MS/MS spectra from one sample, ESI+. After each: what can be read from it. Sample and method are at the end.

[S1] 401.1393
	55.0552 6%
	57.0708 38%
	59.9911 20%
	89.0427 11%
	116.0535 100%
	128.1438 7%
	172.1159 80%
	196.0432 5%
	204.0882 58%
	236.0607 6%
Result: By mass alone: 128.1438 C8H18N+, 57.0708 C4H9+. Tentative formulas, best first: C17H25N2O7S+ (score 0.13, explains 85%). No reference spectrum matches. Eluted at 2008 s.

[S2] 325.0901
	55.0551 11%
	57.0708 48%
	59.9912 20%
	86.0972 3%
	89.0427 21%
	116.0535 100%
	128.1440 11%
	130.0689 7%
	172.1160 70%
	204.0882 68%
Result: By mass alone: 57.0708 C4H9+, 55.0551 C4H7+. No confident formula. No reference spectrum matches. Eluted at 2008 s.

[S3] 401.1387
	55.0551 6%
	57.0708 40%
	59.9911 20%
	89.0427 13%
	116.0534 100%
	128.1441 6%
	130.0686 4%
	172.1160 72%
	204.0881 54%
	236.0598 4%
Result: Tentative formulas, best first: C17H25N2O7S+ (score 0.63, explains 88%). If right, neutral C17H24N2O7S, [M+H]+. If C17H25N2O7S+: main product ions: 204.0881 C8H14NO5+, 172.1160 C9H18NS+, 128.1441 C8H18N+, 116.0534 C5H10NS+, 89.0427 C4H9S+, 59.9911 CH2NS+, 57.0708 C4H9+, 55.0551 C4H7+. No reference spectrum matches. Eluted at 2008 s.

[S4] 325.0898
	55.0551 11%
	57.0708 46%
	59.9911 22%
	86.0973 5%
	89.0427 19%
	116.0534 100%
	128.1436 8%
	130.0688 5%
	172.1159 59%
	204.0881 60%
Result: By mass alone: 57.0708 C4H9+, 55.0551 C4H7+. Tentative formulas, best first: C11H21N2O5S2+ (score 0.16, explains 97%). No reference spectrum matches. Eluted at 2008 s.

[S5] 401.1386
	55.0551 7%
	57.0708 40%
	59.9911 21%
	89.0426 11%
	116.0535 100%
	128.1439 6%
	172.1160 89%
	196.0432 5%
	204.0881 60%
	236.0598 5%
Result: Tentative formulas, best first: C17H25N2O7S+ (score 0.67, explains 84%). If right, neutral C17H24N2O7S, [M+H]+. If C17H25N2O7S+: main product ions: 236.0598 C8H14NO5S+, 204.0881 C8H14NO5+, 196.0432 C9H10NO2S+, 172.1160 C9H18NS+, 128.1439 C8H18N+, 116.0535 C5H10NS+, 89.0426 C4H9S+, 59.9911 CH2NS+, 57.0708 C4H9+, 55.0551 C4H7+. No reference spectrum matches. Eluted at 2009 s.

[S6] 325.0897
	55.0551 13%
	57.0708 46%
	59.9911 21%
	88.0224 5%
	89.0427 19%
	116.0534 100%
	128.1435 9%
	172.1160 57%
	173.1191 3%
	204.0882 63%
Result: By mass alone: 57.0708 C4H9+, 55.0551 C4H7+. Tentative formulas, best first: C11H21N2O5S2+ (score 0.13, explains 87%). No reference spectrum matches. Eluted at 2009 s.

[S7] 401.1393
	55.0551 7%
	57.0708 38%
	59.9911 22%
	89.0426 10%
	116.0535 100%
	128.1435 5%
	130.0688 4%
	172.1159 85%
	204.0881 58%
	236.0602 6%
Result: By mass alone: 57.0708 C4H9+, 55.0551 C4H7+. Tentative formulas, best first: C17H25N2O7S+ (score 0.12, explains 90%). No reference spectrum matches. Eluted at 2010 s.

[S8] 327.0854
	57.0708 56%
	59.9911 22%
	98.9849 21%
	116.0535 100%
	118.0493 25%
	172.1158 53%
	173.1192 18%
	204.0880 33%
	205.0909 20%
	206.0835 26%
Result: Best ion formula, uncertain: C18H15O6+. The call may need more than this one scan. Much of the strong signal is not assigned to this ion. Eluted at 2010 s.

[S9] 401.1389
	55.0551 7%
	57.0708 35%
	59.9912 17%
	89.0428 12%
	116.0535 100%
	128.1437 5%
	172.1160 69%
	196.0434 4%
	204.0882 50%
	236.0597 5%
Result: By mass alone: 128.1437 C8H18N+, 57.0708 C4H9+, 55.0551 C4H7+. Tentative formulas, best first: C17H25N2O7S+ (score 0.26, explains 86%). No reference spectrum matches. Eluted at 2010 s.

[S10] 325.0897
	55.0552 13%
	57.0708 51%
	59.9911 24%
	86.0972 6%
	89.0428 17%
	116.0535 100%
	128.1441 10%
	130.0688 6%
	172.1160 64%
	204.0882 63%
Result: By mass alone: 86.0972 C5H12N+. Tentative formulas, best first: C11H21N2O5S2+ (score 0.12, explains 79%). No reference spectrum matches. Eluted at 2011 s.

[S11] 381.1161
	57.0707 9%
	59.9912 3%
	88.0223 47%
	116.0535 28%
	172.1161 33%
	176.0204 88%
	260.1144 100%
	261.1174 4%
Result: By mass alone: 57.0707 C4H9+. Tentative formulas, best first: C14H25N2O6S2+ (score 0.18, explains 94%). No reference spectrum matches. Eluted at 2011 s.

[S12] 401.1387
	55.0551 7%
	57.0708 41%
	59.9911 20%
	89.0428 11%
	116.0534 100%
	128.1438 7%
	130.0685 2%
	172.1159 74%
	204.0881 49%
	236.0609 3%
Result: Tentative formulas, best first: C17H25N2O7S+ (score 0.65, explains 72%). If right, neutral C17H24N2O7S, [M+H]+. If C17H25N2O7S+: peaks explained: 204.0881 C8H14NO5+, 172.1159 C9H18NS+, 128.1438 C8H18N+, 116.0534 C5H10NS+, 89.0428 C4H9S+, 59.9911 CH2NS+, 57.0708 C4H9+, 55.0551 C4H7+. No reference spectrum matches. Eluted at 2011 s.

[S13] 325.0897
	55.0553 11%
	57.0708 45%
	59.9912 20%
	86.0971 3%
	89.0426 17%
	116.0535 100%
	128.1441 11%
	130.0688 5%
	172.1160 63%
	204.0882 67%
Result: By mass alone: 57.0708 C4H9+. Tentative formulas, best first: C11H21N2O5S2+ (score 0.13, explains 87%). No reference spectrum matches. Eluted at 2011 s.

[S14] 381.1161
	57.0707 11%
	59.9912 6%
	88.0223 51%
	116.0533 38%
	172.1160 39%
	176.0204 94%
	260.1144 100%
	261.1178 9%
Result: By mass alone: 57.0707 C4H9+. Tentative formulas, best first: C14H25N2O6S2+ (score 0.18, explains 86%). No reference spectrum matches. Eluted at 2011 s.

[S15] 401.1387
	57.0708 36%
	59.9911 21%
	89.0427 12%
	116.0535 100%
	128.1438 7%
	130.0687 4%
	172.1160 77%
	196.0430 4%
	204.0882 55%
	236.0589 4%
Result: By mass alone: 128.1438 C8H18N+, 57.0708 C4H9+. Tentative formulas, best first: C17H25N2O7S+ (score 0.47, explains 86%). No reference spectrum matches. Eluted at 2012 s.

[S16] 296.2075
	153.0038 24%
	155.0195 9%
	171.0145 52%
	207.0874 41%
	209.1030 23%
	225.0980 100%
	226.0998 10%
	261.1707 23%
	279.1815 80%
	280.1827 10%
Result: Precursor loses NH3 to 279.1815, H2O + NH3 to 261.1707. No confident formula. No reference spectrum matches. Eluted at 2012 s.

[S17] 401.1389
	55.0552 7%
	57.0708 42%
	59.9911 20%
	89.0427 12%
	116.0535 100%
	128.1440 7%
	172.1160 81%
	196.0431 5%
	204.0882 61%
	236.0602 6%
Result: By mass alone: 128.1440 C8H18N+. Tentative formulas, best first: C17H25N2O7S+ (score 0.17, explains 77%). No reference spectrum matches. Eluted at 2012 s.

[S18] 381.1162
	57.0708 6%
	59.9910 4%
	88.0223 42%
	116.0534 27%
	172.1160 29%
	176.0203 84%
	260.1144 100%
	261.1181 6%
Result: By mass alone: 57.0708 C4H9+. Tentative formulas, best first: C14H25N2O6S2+ (score 0.14, explains 95%). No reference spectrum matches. Eluted at 2013 s.

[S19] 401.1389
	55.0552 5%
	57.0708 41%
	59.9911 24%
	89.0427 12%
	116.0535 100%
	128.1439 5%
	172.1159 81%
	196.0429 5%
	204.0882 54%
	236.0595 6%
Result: By mass alone: 128.1439 C8H18N+, 57.0708 C4H9+. Tentative formulas, best first: C17H25N2O7S+ (score 0.24, explains 85%). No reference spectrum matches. Eluted at 2013 s.

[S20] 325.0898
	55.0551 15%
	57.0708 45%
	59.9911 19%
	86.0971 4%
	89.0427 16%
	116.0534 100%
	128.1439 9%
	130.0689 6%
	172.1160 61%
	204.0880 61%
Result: By mass alone: 57.0708 C4H9+, 55.0551 C4H7+. Tentative formulas, best first: C11H21N2O5S2+ (score 0.11, explains 96%). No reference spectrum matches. Eluted at 2013 s.

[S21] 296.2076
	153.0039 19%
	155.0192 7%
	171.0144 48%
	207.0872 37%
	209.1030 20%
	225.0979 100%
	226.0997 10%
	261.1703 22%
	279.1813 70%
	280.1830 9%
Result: Precursor loses NH3 to 279.1813. No confident formula. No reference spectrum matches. Eluted at 2013 s.

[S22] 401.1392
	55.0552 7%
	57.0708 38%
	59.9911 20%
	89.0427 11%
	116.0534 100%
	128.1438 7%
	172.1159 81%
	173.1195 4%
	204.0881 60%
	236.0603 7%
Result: By mass alone: 128.1438 C8H18N+, 57.0708 C4H9+. Tentative formulas, best first: C17H25N2O7S+ (score 0.13, explains 87%). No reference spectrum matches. Eluted at 2014 s.

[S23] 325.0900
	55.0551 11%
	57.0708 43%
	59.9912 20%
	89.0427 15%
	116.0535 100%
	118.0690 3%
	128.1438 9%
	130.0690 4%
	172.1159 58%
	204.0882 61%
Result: By mass alone: 55.0551 C4H7+. No confident formula. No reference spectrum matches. Eluted at 2014 s.

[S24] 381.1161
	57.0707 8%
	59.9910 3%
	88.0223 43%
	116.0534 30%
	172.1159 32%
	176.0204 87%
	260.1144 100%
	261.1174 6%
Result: By mass alone: 57.0707 C4H9+. Tentative formulas, best first: C14H25N2O6S2+ (score 0.18, explains 100%). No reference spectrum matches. Eluted at 2014 s.

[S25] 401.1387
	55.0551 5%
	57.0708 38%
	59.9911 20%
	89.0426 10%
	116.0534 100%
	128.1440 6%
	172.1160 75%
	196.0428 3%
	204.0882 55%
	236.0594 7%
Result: By mass alone: 128.1440 C8H18N+, 55.0551 C4H7+. Tentative formulas, best first: C17H25N2O7S+ (score 0.47, explains 81%). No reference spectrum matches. Eluted at 2014 s.

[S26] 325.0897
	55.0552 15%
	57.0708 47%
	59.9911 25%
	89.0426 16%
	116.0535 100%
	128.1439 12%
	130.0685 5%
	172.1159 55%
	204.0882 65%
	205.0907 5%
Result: Tentative formulas, best first: C11H21N2O5S2+ (score 0.11, explains 78%). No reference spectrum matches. Eluted at 2015 s.

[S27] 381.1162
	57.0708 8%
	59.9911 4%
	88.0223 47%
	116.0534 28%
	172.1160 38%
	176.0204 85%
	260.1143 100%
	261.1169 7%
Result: Tentative formulas, best first: C14H25N2O6S2+ (score 0.12, explains 92%). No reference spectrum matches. Eluted at 2015 s.

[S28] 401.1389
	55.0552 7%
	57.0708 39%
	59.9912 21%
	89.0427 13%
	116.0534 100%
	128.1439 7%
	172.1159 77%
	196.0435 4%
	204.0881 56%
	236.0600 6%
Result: By mass alone: 128.1439 C8H18N+, 57.0708 C4H9+. Tentative formulas, best first: C17H25N2O7S+ (score 0.27, explains 88%). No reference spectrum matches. Eluted at 2015 s.

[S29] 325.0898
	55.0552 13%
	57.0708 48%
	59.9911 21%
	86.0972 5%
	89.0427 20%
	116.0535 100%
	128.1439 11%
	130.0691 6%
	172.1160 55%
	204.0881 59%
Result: By mass alone: 86.0972 C5H12N+, 57.0708 C4H9+. Tentative formulas, best first: C11H21N2O5S2+ (score 0.10, explains 89%). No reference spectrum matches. Eluted at 2015 s.

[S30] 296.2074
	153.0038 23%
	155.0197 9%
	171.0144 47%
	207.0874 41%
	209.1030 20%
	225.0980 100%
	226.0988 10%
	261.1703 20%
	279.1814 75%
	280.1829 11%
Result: Precursor loses NH3 to 279.1814, H2O + NH3 to 261.1703. No confident formula. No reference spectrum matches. Eluted at 2015 s.

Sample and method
Source given for the study: environmental samples
Study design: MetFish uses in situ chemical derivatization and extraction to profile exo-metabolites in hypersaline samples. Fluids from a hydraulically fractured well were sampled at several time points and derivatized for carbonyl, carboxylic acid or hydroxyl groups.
Sample: method: hydroxyl derivatization
Data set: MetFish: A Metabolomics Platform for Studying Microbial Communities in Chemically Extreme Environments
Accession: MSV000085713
